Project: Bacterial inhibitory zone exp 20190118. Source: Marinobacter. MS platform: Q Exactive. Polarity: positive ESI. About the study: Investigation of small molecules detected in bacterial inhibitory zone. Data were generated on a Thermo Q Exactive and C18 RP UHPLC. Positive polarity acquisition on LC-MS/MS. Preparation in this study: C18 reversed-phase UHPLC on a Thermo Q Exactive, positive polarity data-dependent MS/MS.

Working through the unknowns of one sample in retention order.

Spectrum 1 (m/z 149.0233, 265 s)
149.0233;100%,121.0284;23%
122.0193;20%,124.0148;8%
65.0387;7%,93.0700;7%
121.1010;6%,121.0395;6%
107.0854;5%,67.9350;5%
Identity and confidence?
Composition C8H5O3+; not identified further.

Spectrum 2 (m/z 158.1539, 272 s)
158.1540;100% <C9H20NO+ (precursor)>,102.0914;39% <C5H12NO+ (C4H8 lost)>
90.9767;15%,57.0703;13% <C4H9+>
125.0027;7%,117.9596;6%
128.9509;5%,88.0758;3% <C4H10NO+ (C5H10 lost)>
106.9921;3%,91.8656;3%
Which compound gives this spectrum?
Likely formula C9H19NO ([M+H]+, ion C9H20NO+). This scan alone may not settle the call. Estimated probability 0.83.
Possible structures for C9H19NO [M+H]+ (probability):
- 3-methyl-N-(2-methylpropyl)butanamide, CC(C)CNC(=O)CC(C)C: 5%
- N-(2-methylpropyl)pentanamide, CCCCC(=O)NCC(C)C: 5%
- N,N-dibutylformamide, CCCCN(C=O)CCCC: 4%
- other: 86%

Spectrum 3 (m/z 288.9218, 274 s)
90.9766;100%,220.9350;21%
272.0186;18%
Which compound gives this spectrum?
Reads as inorganic or metal-containing ion. Estimated probability 0.65.

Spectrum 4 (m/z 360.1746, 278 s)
117.0698;100% <C9H9+>,360.1746;79% <C27H22N+ (precursor)>
244.1119;73% <C18H14N+>,243.1044;6%
245.1153;5%
Annotation?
Likely formula C27H21N ([M+H]+, ion C27H22N+). Estimated probability 0.74.

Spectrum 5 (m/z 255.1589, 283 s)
195.1379;100% <C12H19O2+ (C2H4O2 lost)>,109.1012;28% <C8H13+>
100.1121;17%,139.0754;17% <C8H11O2+>
57.0704;13% <C4H9+>,149.1321;12% <C11H17+>
151.1479;12% <C11H19+>,255.1595;10% <C14H23O4+ (precursor)>
167.1432;9% <C11H19O+ (C3H4O3 lost)>,137.0960;9% <C9H13O+>
Best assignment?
Likely formula C14H22O4 ([M+H]+, ion C14H23O4+). Estimated probability 0.88.

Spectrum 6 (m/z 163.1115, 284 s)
121.0647;100% <C8H9O+ (C3H6 lost)>,113.9636;22%
55.0547;14% <C4H7+>,163.1116;13% <C11H15O+ (precursor)>
135.0802;10% <C9H11O+ (C2H4 lost)>,107.0490;8% <C7H7O+ (C4H8 lost)>
131.9742;8%,140.0294;7%
100.0241;7%,72.9375;6%
Annotation?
Likely formula C11H14O ([M+H]+, ion C11H15O+). Estimated probability 0.74.

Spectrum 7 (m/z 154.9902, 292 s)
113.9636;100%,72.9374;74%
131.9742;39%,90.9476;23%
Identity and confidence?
Reads as inorganic or metal-containing ion. Estimated probability 0.80.

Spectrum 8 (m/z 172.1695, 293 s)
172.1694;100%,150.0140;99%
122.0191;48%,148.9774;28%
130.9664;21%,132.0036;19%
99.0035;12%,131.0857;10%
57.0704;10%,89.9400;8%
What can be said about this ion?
Composition C10H22NO+; not identified further. Much of the strong signal is not assigned to this ion.

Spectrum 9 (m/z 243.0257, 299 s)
243.0257;100% <C9H11N2O2S2+ (precursor)>,72.0447;67% <C3H6NO+>
153.9778;21% <C6H4NS2+ (C3H7NO2 lost)>,179.0637;18% <C9H11N2S+ (O2S lost)>
162.0786;11% <C9H10N2O+•>,164.0400;10% <C8H8N2S+•>
133.0522;9% <C8H7NO+•>,195.0580;9% <C9H11N2OS+ (OS lost)>
136.0215;8% <C7H6NS+>,76.0217;7% <C2H6NS+>
Best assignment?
Ion formula probably C9H11N2O2S2+. Estimated probability 0.51.

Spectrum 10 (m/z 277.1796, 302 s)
235.1691;100% <C15H23O2+ (C2H2O lost)>,277.1800;86% <C17H25O3+ (precursor)>
179.1069;16% <C11H15O2+ (C6H10O lost)>,57.0704;12% <C4H9+>
236.1721;5%,230.9572;4%
212.9461;4%
Which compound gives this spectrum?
Tentatively (2,6-ditert-butyl-4-formylphenyl) acetate, CC(=O)Oc1c(C(C)(C)C)cc(C=O)cc1C(C)(C)C or a related isomer (C17H24O3, [M+H]+). Estimated probability 0.50.
Possible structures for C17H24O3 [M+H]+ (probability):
- (2,6-ditert-butyl-4-formylphenyl) acetate, CC(=O)Oc1c(C(C)(C)C)cc(C=O)cc1C(C)(C)C: 38%
- (2,4-ditert-butyl-6-formylphenyl) acetate, CC(=O)Oc1c(C=O)cc(C(C)(C)C)cc1C(C)(C)C: 5%
- (3,6-ditert-butyl-2-formylphenyl) acetate, CC(=O)Oc1c(C(C)(C)C)ccc(C(C)(C)C)c1C=O: 3%
- CC(=O)OC=C1C=C(C(C)(C)C)C(=O)C(C(C)(C)C)=C1: 3%
- other: 51%

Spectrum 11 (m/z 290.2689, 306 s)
290.2689;100% <C16H36NO3+ (precursor)>,242.2477;48% <C15H32NO+ (CH4O2 lost)>
74.0602;11% <C3H8NO+>,88.0758;11% <C4H10NO+>
56.0499;8% <C3H6N+>,57.0702;5% <C4H9+>
118.0861;5% <C5H12NO2+>,243.2517;5%
58.0657;5% <C3H8N+>,122.0813;5% <C4H12NO3+>
What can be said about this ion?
Likely formula C16H35NO3 ([M+H]+, ion C16H36NO3+). Class: Organonitrogen compounds. Estimated probability 0.88.
Possible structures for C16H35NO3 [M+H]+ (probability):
- N,N-bis(2-hydroxyethyl)dodecan-1-amine oxide, CCCCCCCCCCCC[N+]([O-])(CCO)CCO: 49%
- other: 51%

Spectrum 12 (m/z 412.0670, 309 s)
241.0558;100% <C14H11NOS+•>,107.0491;46% <C7H7O+>
306.0238;37%,242.0622;11%
224.0517;10%,405.3606;8%
103.9189;7%,122.1613;6%
171.1992;6%,160.8897;6%
What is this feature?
Ion formula probably C21H18NO4S2+. Estimated probability 0.62.

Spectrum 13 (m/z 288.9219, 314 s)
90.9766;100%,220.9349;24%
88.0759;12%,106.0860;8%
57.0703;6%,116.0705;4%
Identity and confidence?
Reads as inorganic or metal-containing ion. Estimated probability 0.80.

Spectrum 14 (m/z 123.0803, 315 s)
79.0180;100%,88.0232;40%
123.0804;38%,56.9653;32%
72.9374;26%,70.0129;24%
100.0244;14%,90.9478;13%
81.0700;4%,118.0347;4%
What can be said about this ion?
Likely formula C8H10O ([M+H]+, ion C8H11O+). Much of the strong signal is not assigned to this ion.

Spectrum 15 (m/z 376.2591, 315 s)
376.2594;100% <C21H34N3O3+ (precursor)>,302.1862;15% <C17H24N3O2+ (C4H10O lost)>
57.0704;12% <C4H9+ (*C(C)(C)C)>,293.1852;8% <C16H25N2O3+ (C5H9N lost)>
209.1284;8% <C11H17N2O2+>,292.2017;6% <C16H26N3O2+ (*Nc1cc(NC(=O)C(C)(C)C)cc(NC(=O)C(C)(C)C)c1)>
275.1753;4% <C16H23N2O2+ (*c1cc(NC(=O)C(C)(C)C)cc(NC(=O)C(C)(C)C)c1)>,218.1290;2% <C12H16N3O+>
358.2488;1% <C21H32N3O2+ (H2O lost)>,303.1893;1%
Best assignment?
Likely CC(C)(C)C(=O)Nc1cc(NC(=O)C(C)(C)C)cc(NC(=O)C(C)(C)C)c1 (C21H33N3O3, [M+H]+). Class: Benzene and substituted derivatives. Estimated probability 0.75.
Possible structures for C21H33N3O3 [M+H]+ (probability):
- CC(C)(C)C(=O)Nc1cc(NC(=O)C(C)(C)C)cc(NC(=O)C(C)(C)C)c1: 75%
- other: 25%

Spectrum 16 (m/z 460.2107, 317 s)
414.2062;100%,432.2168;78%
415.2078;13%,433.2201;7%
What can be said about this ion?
Tentative formulas, best first: C28H30NO5+ 0.22. Neutral losses: CO to 432.2168, CH2O2 to 414.2062.

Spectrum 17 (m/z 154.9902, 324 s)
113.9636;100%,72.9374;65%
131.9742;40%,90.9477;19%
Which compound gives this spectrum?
Reads as inorganic or metal-containing ion. Estimated probability 0.80.

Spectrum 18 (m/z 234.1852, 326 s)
147.0804;100% <C10H11O+ (C5H13N lost)>,234.1849;86% <C15H24NO+ (precursor)>
152.0167;74%,192.1378;36% <C12H18NO+ (C3H6 lost)>
189.1276;27% <C13H17O+ (C2H7N lost)>,84.9598;18%
72.0446;15% <C3H6NO+>,121.1158;13%
210.9492;13%,169.1355;12%
Best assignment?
Likely formula C15H23NO ([M+H]+, ion C15H24NO+). Estimated probability 0.80.

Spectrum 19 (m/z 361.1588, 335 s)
229.1010;100% <C18H13+>,343.1478;31% <C27H19+ (H2O lost)>
230.1059;19%,361.1584;17% <C27H21O+ (precursor)>
117.0698;16% <C9H9+>,245.0954;13% <C18H13O+>
228.0933;7%,217.1026;7%
341.1308;7%
Best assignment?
Likely formula C27H20O ([M+H]+, ion C27H21O+). Estimated probability 0.79.

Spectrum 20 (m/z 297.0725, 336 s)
214.9942;100% <C7H7N2O2S2+ (C6H10 lost)>,83.0856;31% <C6H11+>
215.9781;16%,55.0547;12% <C4H7+>
297.0724;6% <C13H17N2O2S2+ (precursor)>,169.9726;5% <C6H4NOS2+>
What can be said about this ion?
[M+H]+ of C13H16N2O2S2; best candidate, uncertain: N-cyclohexyl-1,3-benzothiazole-2-sulfonamide, O=S(=O)(NC1CCCCC1)c1nc2ccccc2s1. Class: Benzothiazoles. Estimated probability 0.58.
Possible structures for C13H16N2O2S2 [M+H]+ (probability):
- N-cyclohexyl-1,3-benzothiazole-2-sulfonamide, O=S(=O)(NC1CCCCC1)c1nc2ccccc2s1: 58%
- other: 42%

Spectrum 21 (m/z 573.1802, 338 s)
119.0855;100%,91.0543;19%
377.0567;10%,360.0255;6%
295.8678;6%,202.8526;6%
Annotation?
By mass alone: 119.0855 C9H11+, 91.0543 C7H7+. Commonly read as 91.0543 (benzyl or tropylium), though other structures fit.

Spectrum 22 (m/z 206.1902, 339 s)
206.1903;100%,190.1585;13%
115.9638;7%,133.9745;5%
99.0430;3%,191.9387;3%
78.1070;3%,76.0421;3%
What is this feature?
Likely formula C14H23N ([M+H]+, ion C14H24N+).

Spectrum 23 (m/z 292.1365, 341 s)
274.1258;100% <C16H20NOS+ (H2O lost)>,292.1363;92% <C16H22NO2S+ (precursor)>
246.1308;26% <C15H20NS+ (CH2O2 lost)>,275.1282;10%
274.6948;9%,91.8661;9%
258.1902;8%,88.0744;7%
Best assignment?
Likely formula C16H21NO2S ([M+H]+, ion C16H22NO2S+). Estimated probability 0.81.

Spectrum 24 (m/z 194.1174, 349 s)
194.1174;100% <C11H16NO2+ (precursor)>,135.0439;63% <C8H7O2+ (C3H9N lost)>
58.0656;19% <C3H8N+>,84.9596;3%
107.0490;3% <C7H7O+ (C4H9NO lost)>,136.0472;3%
What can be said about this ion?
[M]+ of C11H16NO2; best candidate, uncertain: (4-carboxyphenyl)methyl-trimethylazanium, C[N+](C)(C)Cc1ccc(C(=O)O)cc1. Estimated probability 0.58.
Possible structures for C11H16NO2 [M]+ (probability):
- (4-carboxyphenyl)methyl-trimethylazanium, C[N+](C)(C)Cc1ccc(C(=O)O)cc1: 58%
- (3-carboxyphenyl)methyl-trimethylazanium, C[N+](C)(C)Cc1cccc(C(=O)O)c1: 6%
- other: 36%

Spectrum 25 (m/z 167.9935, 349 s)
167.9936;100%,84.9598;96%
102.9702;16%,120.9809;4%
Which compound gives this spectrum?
Reads as inorganic or metal-containing ion. Estimated probability 0.80.

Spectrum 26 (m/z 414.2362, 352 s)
414.2362;100% <C21H33N3NaO4+ (precursor)>,396.2259;24% <C21H31N3NaO3+ (H2O lost)>
119.0856;2% <C9H11+>,206.0492;2%
Annotation?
Likely formula C21H33N3O4 ([M+Na]+, ion C21H33N3NaO4+). This ion alone may not settle the call. Estimated probability 0.70.

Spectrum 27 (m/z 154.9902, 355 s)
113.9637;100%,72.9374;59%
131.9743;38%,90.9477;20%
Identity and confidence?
Reads as inorganic or metal-containing ion. Estimated probability 0.80.

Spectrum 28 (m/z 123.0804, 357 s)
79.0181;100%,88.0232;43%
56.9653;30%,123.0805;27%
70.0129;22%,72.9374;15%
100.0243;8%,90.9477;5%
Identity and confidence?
Likely formula C8H10O ([M+H]+, ion C8H11O+).

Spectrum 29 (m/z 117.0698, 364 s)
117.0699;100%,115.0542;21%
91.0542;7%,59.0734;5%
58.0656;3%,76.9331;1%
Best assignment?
Composition C9H9+; not identified further.

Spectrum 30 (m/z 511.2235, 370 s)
119.0855;100% <C9H11+>,393.1465;30% <C20H26O6P+>
215.0468;19% <C9H12O4P+>,91.0542;18% <C7H7+>
83.0493;14% <C5H7O+>,175.0156;6% <C6H8O4P+>
370.7082;6%,71.0492;5% <C4H7O+>
433.1803;5%,408.6504;5%
Which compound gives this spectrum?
Ion formula probably C29H36O6P+. Estimated probability 0.78.
Possible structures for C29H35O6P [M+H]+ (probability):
- CC(C)(c1ccccc1)c1ccc(OP2(=O)OCC(CO)(CO)CO2)c(C(C)(C)c2ccccc2)c1 (in silico): 10%
- other: 90%
